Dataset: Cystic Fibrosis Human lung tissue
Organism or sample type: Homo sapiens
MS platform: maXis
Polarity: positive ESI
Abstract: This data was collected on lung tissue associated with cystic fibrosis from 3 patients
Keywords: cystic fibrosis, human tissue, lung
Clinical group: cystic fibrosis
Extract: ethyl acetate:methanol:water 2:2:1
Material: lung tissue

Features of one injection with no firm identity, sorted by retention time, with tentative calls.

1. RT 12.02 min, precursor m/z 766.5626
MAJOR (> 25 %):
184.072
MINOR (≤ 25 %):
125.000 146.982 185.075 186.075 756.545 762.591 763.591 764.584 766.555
Likely formula C40H80NO10P ([M+H]+, ion C40H81NO10P+). Class: Glycerophospholipids. This scan alone may not settle the call. Confidence 0.77.

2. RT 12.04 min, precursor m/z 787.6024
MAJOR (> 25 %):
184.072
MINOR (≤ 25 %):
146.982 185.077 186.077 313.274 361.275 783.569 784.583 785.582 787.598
Best ion formula, uncertain: C44H85NO8P+. The selected precursor is its M+1 isotope peak. Confidence 0.89.

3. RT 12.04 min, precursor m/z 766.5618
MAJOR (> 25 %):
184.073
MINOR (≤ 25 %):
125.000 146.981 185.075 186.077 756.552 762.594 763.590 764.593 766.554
Likely formula C40H80NO10P ([M+H]+, ion C40H81NO10P+). Class: Glycerophospholipids. This scan alone may not settle the call. Confidence 0.81.

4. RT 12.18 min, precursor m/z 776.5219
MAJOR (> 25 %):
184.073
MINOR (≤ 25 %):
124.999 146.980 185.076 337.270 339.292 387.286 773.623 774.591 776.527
Likely formula C44H74NO8P ([M+H]+, ion C44H75NO8P+). Confidence 0.77.
Peak assignments: 337.270 C21H37O3+; 387.286 C25H39O3+; 776.527 precursor

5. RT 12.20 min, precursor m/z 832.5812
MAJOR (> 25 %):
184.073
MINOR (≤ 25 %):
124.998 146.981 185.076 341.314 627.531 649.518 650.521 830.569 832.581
Best ion formula, uncertain: C46H84NNaO8P+. Confidence 0.61.

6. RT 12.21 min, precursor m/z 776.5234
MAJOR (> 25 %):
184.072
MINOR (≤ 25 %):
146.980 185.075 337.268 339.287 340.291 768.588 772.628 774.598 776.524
Likely formula C44H74NO8P ([M+H]+, ion C44H75NO8P+). This scan alone may not settle the call. Confidence 0.88.
Peak assignments: 339.287 C21H39O3+; 776.524 precursor

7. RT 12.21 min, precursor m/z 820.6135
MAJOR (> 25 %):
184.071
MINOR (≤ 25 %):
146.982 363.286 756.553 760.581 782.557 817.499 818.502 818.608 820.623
Probably PC O-40:6, C48H86NO7P, as [M+H]+. This scan alone may not settle the call. Confidence 0.72.
Peak assignments: 363.286 C23H39O3+; 820.623 precursor

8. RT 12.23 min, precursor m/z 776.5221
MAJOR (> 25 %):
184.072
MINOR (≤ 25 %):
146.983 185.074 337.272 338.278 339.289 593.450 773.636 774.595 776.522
Likely formula C44H74NO8P ([M+H]+, ion C44H75NO8P+). Class: Glycerophospholipids. This scan alone may not settle the call. Confidence 0.83.
Peak assignments: 337.272 C21H37O3+; 338.278 C17H41NO3P+; 339.289 C21H39O3+; 776.522 precursor

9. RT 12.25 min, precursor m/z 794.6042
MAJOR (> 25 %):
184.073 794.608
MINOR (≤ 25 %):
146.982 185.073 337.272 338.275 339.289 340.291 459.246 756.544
Likely formula C46H84NO7P ([M+H]+, ion C46H85NO7P+). Class: Glycerophospholipids. Confidence 0.97.
Peak assignments: 337.272 C21H37O3+; 339.289 C21H39O3+; 459.246 C23H40O7P+; 794.608 precursor

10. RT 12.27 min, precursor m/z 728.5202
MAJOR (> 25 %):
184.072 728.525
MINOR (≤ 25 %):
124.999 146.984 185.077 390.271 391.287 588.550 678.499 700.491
Likely formula C40H74NO8P ([M+H]+, ion C40H75NO8P+). Class: Glycerophospholipids. Confidence 0.89.
Peak assignments: 678.499 C36H73NO8P+ (C4H2 lost); 700.491 C38H71NO8P+ (C2H4 lost); 728.525 precursor

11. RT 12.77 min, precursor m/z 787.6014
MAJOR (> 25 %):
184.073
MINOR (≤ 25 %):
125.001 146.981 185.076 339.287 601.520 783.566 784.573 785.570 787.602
Composition C44H85NO8P+; not identified further. The selected precursor is its M+1 isotope peak. Confidence 0.97.

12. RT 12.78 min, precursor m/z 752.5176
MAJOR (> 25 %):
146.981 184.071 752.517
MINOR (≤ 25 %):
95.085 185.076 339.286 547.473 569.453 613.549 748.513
Best ion formula, uncertain: C40H76NNaO8P+. Confidence 0.73.
Peak assignments: 95.085 C7H11+; 613.549 C39H74NaO3+; 752.517 precursor

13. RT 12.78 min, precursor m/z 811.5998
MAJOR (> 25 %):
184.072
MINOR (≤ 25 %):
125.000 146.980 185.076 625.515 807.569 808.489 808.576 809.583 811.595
Probably PC 38:4, C46H84NO8P, as [M+H]+. The selected precursor is its M+1 isotope peak. Confidence 0.86.

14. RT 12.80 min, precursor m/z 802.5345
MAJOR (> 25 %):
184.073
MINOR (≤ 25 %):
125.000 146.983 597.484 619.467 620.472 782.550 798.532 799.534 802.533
Composition C44H78NNaO8P+; not identified further. This scan alone may not settle the call. Confidence 0.92.

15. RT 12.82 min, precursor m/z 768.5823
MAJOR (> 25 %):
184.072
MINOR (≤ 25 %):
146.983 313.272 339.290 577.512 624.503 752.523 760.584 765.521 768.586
A weak lead: PC O-36:4, C44H82NO7P, [M+H]+. This scan alone may not settle the call. Confidence 0.64.
Peak assignments: 313.272 C19H37O3+; 768.586 precursor
